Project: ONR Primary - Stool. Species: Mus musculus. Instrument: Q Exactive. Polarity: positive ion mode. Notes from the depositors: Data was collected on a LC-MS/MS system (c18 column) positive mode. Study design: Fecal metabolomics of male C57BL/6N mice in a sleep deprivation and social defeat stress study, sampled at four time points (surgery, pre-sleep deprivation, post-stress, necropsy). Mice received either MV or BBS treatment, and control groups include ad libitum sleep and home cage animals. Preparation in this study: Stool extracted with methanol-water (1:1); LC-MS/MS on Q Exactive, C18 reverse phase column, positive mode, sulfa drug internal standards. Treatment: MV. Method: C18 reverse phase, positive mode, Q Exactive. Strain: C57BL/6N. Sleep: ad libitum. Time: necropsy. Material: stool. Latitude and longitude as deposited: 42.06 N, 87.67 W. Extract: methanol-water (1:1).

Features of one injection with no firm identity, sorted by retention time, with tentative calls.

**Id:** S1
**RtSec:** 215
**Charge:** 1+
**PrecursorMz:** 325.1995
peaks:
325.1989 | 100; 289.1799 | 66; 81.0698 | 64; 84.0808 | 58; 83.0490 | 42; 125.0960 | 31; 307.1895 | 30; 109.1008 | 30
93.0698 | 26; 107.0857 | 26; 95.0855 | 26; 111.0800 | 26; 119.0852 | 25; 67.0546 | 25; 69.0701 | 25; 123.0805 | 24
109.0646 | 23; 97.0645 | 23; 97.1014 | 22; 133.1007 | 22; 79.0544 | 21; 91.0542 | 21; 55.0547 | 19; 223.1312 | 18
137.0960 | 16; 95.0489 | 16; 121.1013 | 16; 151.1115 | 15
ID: Precursor loses H2O to 307.1895. Low-mass fragments fit 151.1115 C10H15O+, 137.0960 C9H13O+, 133.1007 C10H13+, 125.0960 C8H13O+, 123.0805 C8H11O+, 121.1013 C9H13+, 119.0852 C9H11+, 109.1008 C8H13+, 109.0646 C7H9O+, 107.0857 C8H11+, 97.1014 C7H13+, 97.0645 C6H9O+, 95.0855 C7H11+, 95.0489 C6H7O+, 93.0698 C7H9+, 91.0542 C7H7+, 84.0808 C5H10N+, 83.0490 C5H7O+, 81.0698 C6H9+, 79.0544 C6H7+, 69.0701 C5H9+, 67.0546 C5H7+, 55.0547 C4H7+. Commonly read as 91.0542 (benzyl or tropylium), 84.0808 (lysine or pipecolate immonium), though other structures fit. No confident formula. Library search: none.

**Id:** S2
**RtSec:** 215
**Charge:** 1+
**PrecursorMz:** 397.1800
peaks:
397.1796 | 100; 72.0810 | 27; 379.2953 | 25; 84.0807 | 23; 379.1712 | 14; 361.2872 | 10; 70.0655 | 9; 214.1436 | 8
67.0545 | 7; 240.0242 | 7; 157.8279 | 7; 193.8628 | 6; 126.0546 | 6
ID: Low-mass fragments fit 126.0546 C6H8NO2+, 84.0807 C5H10N+, 72.0810 C4H10N+, 70.0655 C4H8N+, 67.0545 C5H7+. Commonly read as 84.0807 (lysine or pipecolate immonium), 70.0655 (proline immonium), though other structures fit. No confident formula. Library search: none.

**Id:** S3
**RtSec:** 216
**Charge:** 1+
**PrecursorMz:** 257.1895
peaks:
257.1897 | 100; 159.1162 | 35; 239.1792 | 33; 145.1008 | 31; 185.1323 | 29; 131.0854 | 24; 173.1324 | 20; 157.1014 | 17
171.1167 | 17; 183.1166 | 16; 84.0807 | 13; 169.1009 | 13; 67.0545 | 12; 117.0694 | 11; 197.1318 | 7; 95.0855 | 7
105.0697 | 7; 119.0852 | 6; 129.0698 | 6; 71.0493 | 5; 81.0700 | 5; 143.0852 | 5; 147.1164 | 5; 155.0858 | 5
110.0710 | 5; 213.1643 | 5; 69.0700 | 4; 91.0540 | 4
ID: Precursor loses H2O to 239.1792. Low-mass fragments fit 173.1324 C13H17+, 171.1167 C13H15+, 169.1009 C13H13+, 159.1162 C12H15+, 157.1014 C12H13+, 155.0858 C12H11+, 147.1164 C11H15+, 145.1008 C11H13+, 143.0852 C11H11+, 131.0854 C10H11+, 129.0698 C10H9+, 119.0852 C9H11+, 117.0694 C9H9+, 105.0697 C8H9+, 95.0855 C7H11+, 91.0540 C7H7+, 81.0700 C6H9+, 71.0493 C4H7O+, 69.0700 C5H9+, 67.0545 C5H7+. No confident formula. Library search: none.

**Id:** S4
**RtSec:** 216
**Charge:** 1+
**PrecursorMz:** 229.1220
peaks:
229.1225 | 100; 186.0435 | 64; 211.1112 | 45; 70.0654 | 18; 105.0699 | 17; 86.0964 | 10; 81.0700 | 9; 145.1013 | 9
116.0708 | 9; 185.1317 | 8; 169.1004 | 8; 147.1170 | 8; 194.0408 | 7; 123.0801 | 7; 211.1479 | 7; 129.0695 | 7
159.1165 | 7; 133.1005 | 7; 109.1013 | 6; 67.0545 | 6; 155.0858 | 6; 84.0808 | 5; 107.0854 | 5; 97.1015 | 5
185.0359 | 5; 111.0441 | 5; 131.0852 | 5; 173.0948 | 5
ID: Precursor loses H2O to 211.1112, CO2 to 185.1317, C2H4O2 to 169.1004. Low-mass fragments fit 169.1004 C13H13+, 159.1165 C12H15+, 155.0858 C12H11+, 147.1170 C11H15+, 145.1013 C11H13+, 133.1005 C10H13+, 131.0852 C10H11+, 129.0695 C10H9+, 123.0801 C8H11O+, 111.0441 C6H7O2+, 109.1013 C8H13+, 107.0854 C8H11+, 105.0699 C8H9+, 97.1015 C7H13+, 86.0964 C5H12N+, 84.0808 C5H10N+, 81.0700 C6H9+, 70.0654 C4H8N+, 67.0545 C5H7+. Commonly read as 86.0964 (leucine or isoleucine immonium), 70.0654 (proline immonium), though other structures fit. No confident formula. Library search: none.

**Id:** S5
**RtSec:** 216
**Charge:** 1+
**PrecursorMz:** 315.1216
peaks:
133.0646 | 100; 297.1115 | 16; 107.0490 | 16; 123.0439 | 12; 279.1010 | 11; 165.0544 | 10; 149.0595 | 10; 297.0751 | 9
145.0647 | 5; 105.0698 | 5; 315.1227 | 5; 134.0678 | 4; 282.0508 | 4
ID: [M+H]+ of C18H18O5; a weak lead is 6-Hydroxyenterolactone, O=C1OCC(Cc2cccc(O)c2)C1Cc1cc(O)ccc1O or something close to it. Class: Furanoid lignans.
Peaks: m/z 315.1227 C18H19O5+ (precursor); m/z 297.1115 C18H17O4+ (H2O lost); m/z 279.1010 C18H15O3+ (2 H2O lost); m/z 165.0544 C9H9O3+; m/z 149.0595 C9H9O2+; m/z 145.0647 C10H9O+; m/z 133.0646 C9H9O+; m/z 123.0439 C7H7O2+; m/z 107.0490 C7H7O+; m/z 105.0698 C8H9+
Possible structures for C18H18O5 [M+H]+ (probability): 26% 5-Hydroxyenterolactone, O=C1OCC(Cc2cccc(O)c2)C1Cc1cc(O)cc(O)c1; 10% 4'-Hydroxyenterolactone, O=C1OCC(Cc2ccc(O)c(O)c2)C1Cc1cccc(O)c1; 8% 4-Hydroxyenterolactone, O=C1OCC(Cc2cccc(O)c2)C1Cc1ccc(O)c(O)c1; 4% 6'-Hydroxyenterolactone, O=C1OCC(Cc2cc(O)ccc2O)C1Cc1cccc(O)c1; 4% 6-Hydroxyenterolactone, O=C1OCC(Cc2cccc(O)c2)C1Cc1cc(O)ccc1O; 48% something else

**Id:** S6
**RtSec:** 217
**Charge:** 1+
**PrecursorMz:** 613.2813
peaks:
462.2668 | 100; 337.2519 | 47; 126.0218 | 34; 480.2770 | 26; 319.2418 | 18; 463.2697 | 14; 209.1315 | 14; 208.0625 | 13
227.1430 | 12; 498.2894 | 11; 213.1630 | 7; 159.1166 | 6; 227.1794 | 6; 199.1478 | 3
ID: Composition C26H49N2O10S2+; not identified further. Class: Steroids and steroid derivatives.
Peaks: m/z 498.2894 C23H48NO6S2+; m/z 227.1794 C17H23+; m/z 227.1430 C16H19O+; m/z 213.1630 C16H21+; m/z 208.0625 C13H8N2O+•; m/z 159.1166 C12H15+; m/z 126.0218 C2H8NO3S+

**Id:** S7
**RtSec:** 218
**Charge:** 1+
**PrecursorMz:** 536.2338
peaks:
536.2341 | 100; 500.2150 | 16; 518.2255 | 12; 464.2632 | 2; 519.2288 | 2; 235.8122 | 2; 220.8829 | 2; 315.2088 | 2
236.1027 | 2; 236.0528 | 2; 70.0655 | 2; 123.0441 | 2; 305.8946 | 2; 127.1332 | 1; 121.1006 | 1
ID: Tentative composition C24H34N5O9+.
Peaks: m/z 536.2341 C24H34N5O9+ (precursor); m/z 518.2255 C24H32N5O8+ (H2O lost); m/z 500.2150 C24H30N5O7+ (2 H2O lost); m/z 236.1027 C11H14N3O3+; m/z 123.0441 C7H7O2+; m/z 121.1006 C9H13+; m/z 70.0655 C4H8N+
Possible structures for C24H33N5O9 [M+H]+ (probability): 6% Cc1cc2nc3c(=O)n(CCCCCCC(=O)O)c(=O)[nH]c3nc2cc1NCC(O)C(O)C(O)C(O)CO; 5% Cc1cc2nc3c(=O)[nH]c(=O)nc-3n(CCCCCCC(=O)O)c2cc1NCC(O)C(O)C(O)C(O)CO; 89% something else

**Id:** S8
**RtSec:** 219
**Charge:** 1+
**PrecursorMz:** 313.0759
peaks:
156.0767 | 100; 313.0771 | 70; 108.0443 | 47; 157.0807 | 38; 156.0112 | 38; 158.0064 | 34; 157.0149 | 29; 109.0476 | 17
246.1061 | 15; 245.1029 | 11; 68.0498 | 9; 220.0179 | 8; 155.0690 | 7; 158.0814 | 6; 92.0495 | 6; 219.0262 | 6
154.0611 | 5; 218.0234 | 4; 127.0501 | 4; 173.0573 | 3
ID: Low-mass fragments fit 156.0767 C6H10N3O2+, 108.0443 C6H6NO+, 92.0495 C6H6N+, 68.0498 C4H6N+. No confident formula. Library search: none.

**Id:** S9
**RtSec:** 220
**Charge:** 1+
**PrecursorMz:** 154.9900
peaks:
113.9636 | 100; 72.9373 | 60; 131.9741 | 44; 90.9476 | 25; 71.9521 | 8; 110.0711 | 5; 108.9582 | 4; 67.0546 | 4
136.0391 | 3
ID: Likely inorganic or metal-containing ion.

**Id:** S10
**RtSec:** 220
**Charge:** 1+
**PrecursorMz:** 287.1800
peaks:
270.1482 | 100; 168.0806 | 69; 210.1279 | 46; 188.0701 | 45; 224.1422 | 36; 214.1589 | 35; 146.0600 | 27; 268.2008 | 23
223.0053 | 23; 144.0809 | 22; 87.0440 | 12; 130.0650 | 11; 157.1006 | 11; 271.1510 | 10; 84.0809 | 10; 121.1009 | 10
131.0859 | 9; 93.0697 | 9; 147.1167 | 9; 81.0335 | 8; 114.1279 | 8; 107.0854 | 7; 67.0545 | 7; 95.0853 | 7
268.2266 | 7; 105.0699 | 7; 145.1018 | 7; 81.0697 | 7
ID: Low-mass fragments fit 157.1006 C12H13+, 131.0859 C10H11+, 121.1009 C9H13+, 114.1279 C7H16N+, 107.0854 C8H11+, 105.0699 C8H9+, 95.0853 C7H11+, 93.0697 C7H9+, 87.0440 C4H7O2+, 84.0809 C5H10N+, 81.0697 C6H9+, 81.0335 C5H5O+, 67.0545 C5H7+. No confident formula. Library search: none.

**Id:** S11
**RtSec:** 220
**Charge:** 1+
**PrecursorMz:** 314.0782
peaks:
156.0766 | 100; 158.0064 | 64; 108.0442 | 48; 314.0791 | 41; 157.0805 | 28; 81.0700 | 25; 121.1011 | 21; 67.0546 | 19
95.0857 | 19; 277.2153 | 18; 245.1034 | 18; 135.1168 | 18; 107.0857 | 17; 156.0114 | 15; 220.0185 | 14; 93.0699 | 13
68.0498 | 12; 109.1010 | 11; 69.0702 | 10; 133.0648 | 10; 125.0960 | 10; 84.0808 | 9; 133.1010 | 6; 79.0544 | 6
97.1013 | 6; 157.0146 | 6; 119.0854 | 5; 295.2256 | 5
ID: Low-mass fragments fit 156.0766 C6H10N3O2+, 135.1168 C10H15+, 133.1010 C10H13+, 125.0960 C8H13O+, 121.1011 C9H13+, 119.0854 C9H11+, 109.1010 C8H13+, 108.0442 C6H6NO+, 107.0857 C8H11+, 97.1013 C7H13+, 95.0857 C7H11+, 93.0699 C7H9+, 84.0808 C5H10N+, 81.0700 C6H9+, 79.0544 C6H7+, 69.0702 C5H9+, 68.0498 C4H6N+, 67.0546 C5H7+. No confident formula. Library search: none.

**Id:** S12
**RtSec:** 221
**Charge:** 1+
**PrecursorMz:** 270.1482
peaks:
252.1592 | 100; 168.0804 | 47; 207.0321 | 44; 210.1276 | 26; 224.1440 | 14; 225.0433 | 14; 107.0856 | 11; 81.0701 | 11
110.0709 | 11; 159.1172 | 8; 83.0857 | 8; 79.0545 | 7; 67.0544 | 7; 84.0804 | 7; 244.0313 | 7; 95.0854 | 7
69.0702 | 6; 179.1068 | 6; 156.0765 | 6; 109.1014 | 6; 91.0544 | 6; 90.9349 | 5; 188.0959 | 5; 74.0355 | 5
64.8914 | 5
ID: Tentative composition C17H20NO2+. This scan alone may not settle the call.

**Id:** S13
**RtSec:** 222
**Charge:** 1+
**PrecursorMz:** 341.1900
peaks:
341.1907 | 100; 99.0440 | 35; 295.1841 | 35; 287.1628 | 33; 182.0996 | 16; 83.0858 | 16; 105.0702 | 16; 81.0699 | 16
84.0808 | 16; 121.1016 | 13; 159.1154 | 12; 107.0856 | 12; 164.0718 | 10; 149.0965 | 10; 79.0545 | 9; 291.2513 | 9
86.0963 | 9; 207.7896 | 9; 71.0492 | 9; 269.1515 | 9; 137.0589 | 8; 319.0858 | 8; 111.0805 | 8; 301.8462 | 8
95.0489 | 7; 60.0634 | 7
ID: Precursor loses CH2O2 to 295.1841. Low-mass fragments fit 149.0965 C10H13O+, 121.1016 C9H13+, 111.0805 C7H11O+, 107.0856 C8H11+, 105.0702 C8H9+, 99.0440 C5H7O2+, 95.0489 C6H7O+, 86.0963 C5H12N+, 84.0808 C5H10N+, 83.0858 C6H11+, 81.0699 C6H9+, 79.0545 C6H7+, 71.0492 C4H7O+. Commonly read as 86.0963 (leucine or isoleucine immonium), 84.0808 (lysine or pipecolate immonium), though other structures fit. No confident formula. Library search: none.

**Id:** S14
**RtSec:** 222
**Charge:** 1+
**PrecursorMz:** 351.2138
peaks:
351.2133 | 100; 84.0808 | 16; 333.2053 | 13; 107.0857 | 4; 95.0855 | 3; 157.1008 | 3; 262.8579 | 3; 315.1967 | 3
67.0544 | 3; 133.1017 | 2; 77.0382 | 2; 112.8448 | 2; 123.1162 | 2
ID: Low-mass fragments fit 157.1008 C12H13+, 133.1017 C10H13+, 123.1162 C9H15+, 107.0857 C8H11+, 95.0855 C7H11+, 84.0808 C5H10N+, 77.0382 C6H5+, 67.0544 C5H7+. Commonly read as 84.0808 (lysine or pipecolate immonium), though other structures fit. No confident formula. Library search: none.

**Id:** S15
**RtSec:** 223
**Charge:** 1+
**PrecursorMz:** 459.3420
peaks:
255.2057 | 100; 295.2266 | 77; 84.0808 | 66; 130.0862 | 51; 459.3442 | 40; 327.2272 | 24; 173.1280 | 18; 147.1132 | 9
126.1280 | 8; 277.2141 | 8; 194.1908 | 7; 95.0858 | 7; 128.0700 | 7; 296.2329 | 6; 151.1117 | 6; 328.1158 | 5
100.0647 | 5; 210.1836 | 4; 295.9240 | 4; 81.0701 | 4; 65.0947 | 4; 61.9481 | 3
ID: C24H47N2O6+; most likely C24H46N2O6 as [M+H]+. No structure assigned. Class: Carboxylic acids and derivatives.
Peaks: m/z 459.3442 C24H47N2O6+ (precursor); m/z 327.2272 C17H31N2O4+; m/z 295.2266 C18H31O3+; m/z 255.2057 C14H27N2O2+; m/z 194.1908 C13H24N+; m/z 173.1280 C8H17N2O2+; m/z 151.1117 C10H15O+; m/z 147.1132 C6H15N2O2+; m/z 130.0862 C6H12NO2+; m/z 128.0700 C6H10NO2+; m/z 126.1280 C8H16N+; m/z 95.0858 C7H11+; m/z 84.0808 C5H10N+; m/z 81.0701 C6H9+

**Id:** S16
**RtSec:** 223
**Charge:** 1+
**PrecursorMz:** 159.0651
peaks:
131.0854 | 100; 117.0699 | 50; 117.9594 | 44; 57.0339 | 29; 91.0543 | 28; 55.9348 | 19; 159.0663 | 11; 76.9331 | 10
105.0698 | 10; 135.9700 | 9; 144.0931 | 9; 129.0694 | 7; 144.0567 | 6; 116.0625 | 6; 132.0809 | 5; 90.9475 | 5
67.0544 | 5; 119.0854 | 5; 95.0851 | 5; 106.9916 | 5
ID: Tentative composition C7H11O4+. This scan alone may not settle the call.

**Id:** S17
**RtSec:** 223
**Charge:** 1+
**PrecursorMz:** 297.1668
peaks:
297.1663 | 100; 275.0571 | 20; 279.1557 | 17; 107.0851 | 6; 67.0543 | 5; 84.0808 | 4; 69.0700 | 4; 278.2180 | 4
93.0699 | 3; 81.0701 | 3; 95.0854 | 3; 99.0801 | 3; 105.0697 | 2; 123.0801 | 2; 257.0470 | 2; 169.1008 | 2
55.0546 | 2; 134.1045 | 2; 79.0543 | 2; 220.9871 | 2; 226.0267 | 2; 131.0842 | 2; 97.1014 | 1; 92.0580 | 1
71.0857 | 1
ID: Precursor loses H2O to 279.1557. Low-mass fragments fit 169.1008 C13H13+, 107.0851 C8H11+, 105.0697 C8H9+, 97.1014 C7H13+, 95.0854 C7H11+, 93.0699 C7H9+, 84.0808 C5H10N+, 81.0701 C6H9+, 79.0543 C6H7+, 71.0857 C5H11+, 69.0700 C5H9+, 67.0543 C5H7+, 55.0546 C4H7+. Commonly read as 84.0808 (lysine or pipecolate immonium), though other structures fit. No confident formula. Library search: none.

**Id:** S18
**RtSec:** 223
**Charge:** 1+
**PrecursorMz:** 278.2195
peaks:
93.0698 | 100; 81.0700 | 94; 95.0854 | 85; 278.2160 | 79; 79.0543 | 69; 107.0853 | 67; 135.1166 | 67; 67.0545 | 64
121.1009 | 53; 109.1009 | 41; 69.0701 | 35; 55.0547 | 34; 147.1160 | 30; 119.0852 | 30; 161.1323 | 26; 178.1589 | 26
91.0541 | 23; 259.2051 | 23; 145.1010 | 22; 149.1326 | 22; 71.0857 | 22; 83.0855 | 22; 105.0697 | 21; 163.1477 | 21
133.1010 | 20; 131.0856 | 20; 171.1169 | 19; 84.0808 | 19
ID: Low-mass fragments fit 109.1009 C8H13+, 95.0854 C7H11+, 84.0808 C5H10N+, 83.0855 C6H11+, 81.0700 C6H9+, 71.0857 C5H11+, 69.0701 C5H9+, 67.0545 C5H7+, 55.0547 C4H7+. Commonly read as 84.0808 (lysine or pipecolate immonium), though other structures fit. No confident formula. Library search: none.

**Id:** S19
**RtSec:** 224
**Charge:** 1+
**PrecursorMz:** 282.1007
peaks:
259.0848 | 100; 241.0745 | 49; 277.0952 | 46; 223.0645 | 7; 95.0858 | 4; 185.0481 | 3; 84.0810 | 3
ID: Likely metal adduct ion.
